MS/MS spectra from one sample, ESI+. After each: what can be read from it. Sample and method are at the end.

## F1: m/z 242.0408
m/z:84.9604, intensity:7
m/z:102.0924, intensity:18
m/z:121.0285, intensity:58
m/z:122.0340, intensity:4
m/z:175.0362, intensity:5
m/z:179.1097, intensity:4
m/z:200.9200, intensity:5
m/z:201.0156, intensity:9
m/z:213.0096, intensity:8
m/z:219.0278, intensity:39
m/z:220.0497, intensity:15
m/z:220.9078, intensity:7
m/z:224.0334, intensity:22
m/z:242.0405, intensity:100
Unassigned. It comes off at 88 s.

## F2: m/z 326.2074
m/z:86.0975, intensity:19, annotation:C5H12N+
m/z:98.9847, intensity:5
m/z:116.0719, intensity:18
m/z:120.0818, intensity:6, annotation:C8H10N+
m/z:132.0821, intensity:9
m/z:166.0877, intensity:7
m/z:183.1491, intensity:31, annotation:C10H19N2O+
m/z:211.1440, intensity:35, annotation:C11H19N2O2+
m/z:213.1236, intensity:100, annotation:C10H17N2O3+
m/z:214.1296, intensity:8
m/z:264.1267, intensity:15
m/z:292.1179, intensity:32
m/z:310.1275, intensity:34
m/z:326.2103, intensity:6, annotation:precursor
Likely formula C16H27N3O4 ([M+H]+, ion C16H28N3O4+). Likely class: Polypeptides. This scan alone may not settle the call. (p = 0.93). It comes off at 34 s.
Candidates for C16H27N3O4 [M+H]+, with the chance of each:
Ile-Pro-Pro, CCC(C)C(N)C(=O)N1CCCC1C(=O)N1CCCC1C(=O)O 21%
Leu-Pro-Pro, CC(C)CC(N)C(=O)N1CCCC1C(=O)N1CCCC1C(=O)O 19%
not listed 60%

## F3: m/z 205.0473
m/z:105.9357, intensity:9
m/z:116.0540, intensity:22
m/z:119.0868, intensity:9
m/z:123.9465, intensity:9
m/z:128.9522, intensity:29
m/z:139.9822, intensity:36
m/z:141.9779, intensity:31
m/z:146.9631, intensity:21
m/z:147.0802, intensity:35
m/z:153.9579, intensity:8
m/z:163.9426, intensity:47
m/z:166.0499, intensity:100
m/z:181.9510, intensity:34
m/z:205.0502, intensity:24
Reads as calcium adduct ion (CaC3H14N2O4Na+). (p = 0.56). It comes off at 41 s.

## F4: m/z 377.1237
m/z:93.0707, intensity:11, annotation:C7H9+
m/z:95.0865, intensity:10, annotation:C7H11+
m/z:109.0657, intensity:8, annotation:C7H9O+
m/z:121.1023, intensity:10, annotation:C9H13+
m/z:125.0612, intensity:11
m/z:130.0881, intensity:39
m/z:151.0392, intensity:100, annotation:C8H7O3+
m/z:153.0560, intensity:9
m/z:167.0721, intensity:12
m/z:177.0565, intensity:12
m/z:178.0627, intensity:82, annotation:C10H10O3+•
m/z:181.0520, intensity:37
m/z:196.0737, intensity:45, annotation:C10H12O4+•
m/z:359.1895, intensity:8
Tentative composition C19H21O8+. (p = 0.68). It comes off at 188 s.

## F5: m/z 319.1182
m/z:89.0599, intensity:14, annotation:C4H9O2+
m/z:133.0875, intensity:8
m/z:149.0601, intensity:34, annotation:C9H9O2+
m/z:151.0392, intensity:60, annotation:C8H7O3+
m/z:152.0439, intensity:6
m/z:177.0548, intensity:100, annotation:C10H9O3+
m/z:178.0584, intensity:12
m/z:269.0368, intensity:4
m/z:273.1171, intensity:15
m/z:301.1118, intensity:7
m/z:319.1200, intensity:10, annotation:precursor
Tentative composition C17H19O6+. The call may need more than this one scan. (p = 0.54). It comes off at 149 s.

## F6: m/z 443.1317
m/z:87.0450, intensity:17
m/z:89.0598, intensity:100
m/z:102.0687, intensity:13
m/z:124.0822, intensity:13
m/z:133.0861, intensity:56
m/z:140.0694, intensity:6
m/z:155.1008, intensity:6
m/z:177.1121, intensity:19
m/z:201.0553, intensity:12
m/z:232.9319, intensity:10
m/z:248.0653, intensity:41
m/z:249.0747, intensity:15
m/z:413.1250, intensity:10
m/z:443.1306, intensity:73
By mass alone: 89.0598 C4H9O2+, 87.0450 C4H7O2+. It comes off at 165 s.

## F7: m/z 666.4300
m/z:87.0443, intensity:23, annotation:C4H7O2+
m/z:89.0598, intensity:100, annotation:C4H9O2+
m/z:131.0718, intensity:4
m/z:133.0859, intensity:49, annotation:C6H13O3+
m/z:134.0908, intensity:4
m/z:140.0696, intensity:3
m/z:177.1133, intensity:9, annotation:C8H17O4+
m/z:406.2445, intensity:3
m/z:448.3593, intensity:4
m/z:463.0160, intensity:3
Likely formula C29H60O15 ([M+NH4]+, ion C29H64NO15+). Likely class: Organooxygen compounds. (p = 0.82). It comes off at 159 s.
Candidates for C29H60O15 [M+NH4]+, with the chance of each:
COCCOCCOCCOCCOCCOCCOCCOCCOCCOCCOCCOCCOCCOCCO 16%
OCCOCCOCCOCCOCCOCCOCCCOCCOCCOCCOCCOCCOCCOCCO (in silico) 6%
not listed 78%

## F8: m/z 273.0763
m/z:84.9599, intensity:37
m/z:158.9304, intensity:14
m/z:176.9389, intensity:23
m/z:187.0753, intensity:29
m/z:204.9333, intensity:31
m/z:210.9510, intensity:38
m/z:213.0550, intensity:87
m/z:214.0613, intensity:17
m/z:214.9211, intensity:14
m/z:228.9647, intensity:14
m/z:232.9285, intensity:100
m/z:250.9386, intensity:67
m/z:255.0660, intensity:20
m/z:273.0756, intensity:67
Losses from the precursor: H2O to 255.0660, C2H4O2 to 213.0550, C3H2O3 to 187.0753. It comes off at 156 s.

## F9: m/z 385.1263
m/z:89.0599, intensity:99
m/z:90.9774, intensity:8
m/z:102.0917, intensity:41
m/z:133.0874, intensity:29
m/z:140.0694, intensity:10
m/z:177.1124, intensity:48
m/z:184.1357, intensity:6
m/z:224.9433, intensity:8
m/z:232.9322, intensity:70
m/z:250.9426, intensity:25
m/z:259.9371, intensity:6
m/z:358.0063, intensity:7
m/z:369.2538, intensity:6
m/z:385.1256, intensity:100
Tentative composition C19H22NaO7+. It comes off at 154 s.

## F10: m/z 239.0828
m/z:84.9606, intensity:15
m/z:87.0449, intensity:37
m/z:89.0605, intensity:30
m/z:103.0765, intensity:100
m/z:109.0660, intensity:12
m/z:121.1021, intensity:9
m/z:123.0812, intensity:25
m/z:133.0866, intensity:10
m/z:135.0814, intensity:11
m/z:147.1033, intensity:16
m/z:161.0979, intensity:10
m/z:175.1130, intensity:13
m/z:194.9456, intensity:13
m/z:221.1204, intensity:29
By mass alone: 135.0814 C9H11O+, 123.0812 C8H11O+, 121.1021 C9H13+, 109.0660 C7H9O+, 87.0449 C4H7O2+. It comes off at 147 s.

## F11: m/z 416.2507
m/z:86.0971, intensity:8
m/z:89.0598, intensity:100, annotation:C4H9O2+
m/z:111.0463, intensity:6
m/z:133.0860, intensity:80, annotation:C6H13O3+
m/z:140.0698, intensity:10
m/z:162.8530, intensity:6
m/z:171.0144, intensity:6, annotation:C3H7O8+
m/z:177.1133, intensity:18, annotation:C8H17O4+
m/z:198.0693, intensity:6
m/z:207.7806, intensity:6
m/z:348.9059, intensity:7
m/z:371.2350, intensity:28
m/z:374.9770, intensity:8
m/z:399.2278, intensity:8
Likely formula C17H34O10 ([M+NH4]+, ion C17H38NO10+). (p = 0.90). It comes off at 137 s.
Candidates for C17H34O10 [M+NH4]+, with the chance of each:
O=COCCOCCOCCOCCOCCOCCOCCOCCO (in silico) 20%
not listed 80%

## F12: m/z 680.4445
m/z:87.0443, intensity:38, annotation:C4H7O2+
m/z:89.0598, intensity:100, annotation:C4H9O2+
m/z:90.0639, intensity:7
m/z:113.0602, intensity:4, annotation:C6H9O2+
m/z:126.0239, intensity:4
m/z:131.0720, intensity:7
m/z:133.0860, intensity:56, annotation:C6H13O3+
m/z:137.0173, intensity:4
m/z:177.1133, intensity:11, annotation:C8H17O4+
m/z:447.3528, intensity:6
m/z:526.8334, intensity:4
m/z:530.7725, intensity:4
Likely formula C30H62O15 ([M+NH4]+, ion C30H66NO15+). Likely class: Organooxygen compounds. (p = 0.86). It comes off at 170 s.
Candidates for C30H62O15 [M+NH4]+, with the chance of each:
CCOCCOCCOCCOCCOCCOCCOCCOCCOCCOCCOCCOCCOCCOCCO 43%
OCCOCCOCCOCCOCCOCCOCCCCOCCOCCOCCOCCOCCOCCOCCO 17%
not listed 40%

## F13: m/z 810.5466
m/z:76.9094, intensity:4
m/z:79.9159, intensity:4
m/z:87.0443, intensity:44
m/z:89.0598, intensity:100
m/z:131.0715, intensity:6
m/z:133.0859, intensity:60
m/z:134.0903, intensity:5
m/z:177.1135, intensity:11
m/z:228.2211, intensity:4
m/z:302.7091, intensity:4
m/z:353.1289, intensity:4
By mass alone: 89.0598 C4H9O2+, 87.0443 C4H7O2+. It comes off at 208 s.

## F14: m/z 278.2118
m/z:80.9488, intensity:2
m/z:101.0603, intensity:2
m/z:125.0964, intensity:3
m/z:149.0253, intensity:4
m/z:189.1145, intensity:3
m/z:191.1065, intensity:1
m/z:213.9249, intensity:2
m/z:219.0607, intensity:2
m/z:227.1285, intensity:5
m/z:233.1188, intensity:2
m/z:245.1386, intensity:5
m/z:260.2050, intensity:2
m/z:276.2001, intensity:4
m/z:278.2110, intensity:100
By mass alone: 101.0603 C5H9O2+. It comes off at 156 s.

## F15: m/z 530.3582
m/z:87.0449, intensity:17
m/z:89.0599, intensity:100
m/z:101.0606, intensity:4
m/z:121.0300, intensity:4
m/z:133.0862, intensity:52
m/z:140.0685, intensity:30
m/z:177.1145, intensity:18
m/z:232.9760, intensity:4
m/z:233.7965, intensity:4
Formula candidates: C26H54NNaO6P+ (90% of fragment height). By mass alone: 89.0599 C4H9O2+, 87.0449 C4H7O2+. It comes off at 183 s.

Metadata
Organism: Zea mays
Acquired on: Q-Exactive
Preparation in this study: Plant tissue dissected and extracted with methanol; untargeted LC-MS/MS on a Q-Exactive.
Material: corn plant tissue
Treatment: untreated control
Extract: methanol
Data set: Corn-Bacillus Interaction V
Accession: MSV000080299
